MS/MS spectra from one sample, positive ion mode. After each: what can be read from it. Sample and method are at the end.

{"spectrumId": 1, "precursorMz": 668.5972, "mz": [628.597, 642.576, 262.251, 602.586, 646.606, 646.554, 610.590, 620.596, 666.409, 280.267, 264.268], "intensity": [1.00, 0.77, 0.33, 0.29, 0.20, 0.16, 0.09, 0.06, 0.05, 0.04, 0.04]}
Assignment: A weak lead: Cer 42:3;O2, C42H79NO3, [M+Na]+. Another ion of the same compound would help confirm this. Confidence 0.56. Retention time: 8.1 min.
Peak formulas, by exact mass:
  m/z 262.251 C16H33NNa+
  m/z 642.576 C40H77NNaO3+

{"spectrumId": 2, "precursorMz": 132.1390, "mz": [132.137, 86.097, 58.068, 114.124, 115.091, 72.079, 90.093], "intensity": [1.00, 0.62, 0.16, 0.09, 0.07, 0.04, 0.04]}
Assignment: Best ion formula, uncertain: C7H18NO+. A better scan would help confirm this. Confidence 0.74. Retention time: 8.2 min.
Peak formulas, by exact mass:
  m/z 86.097 C5H12N+
  m/z 90.093 C4H12NO+
  m/z 132.137 C7H18NO+ precursor

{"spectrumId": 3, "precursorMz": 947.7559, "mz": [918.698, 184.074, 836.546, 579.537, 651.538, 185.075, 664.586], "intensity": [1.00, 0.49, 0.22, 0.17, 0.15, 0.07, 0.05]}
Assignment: Best ion formula, uncertain: C56H104N2O7P+. Retention time: 8.3 min.

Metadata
Organism or sample type: Mus musculus
Time: 1 year old
Genotype: wild type
Material: retinal tissue
Study: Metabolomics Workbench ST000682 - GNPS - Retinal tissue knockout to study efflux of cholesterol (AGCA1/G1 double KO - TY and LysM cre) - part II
Tags: Metabolomics Workbench, ST000682, MS analysis
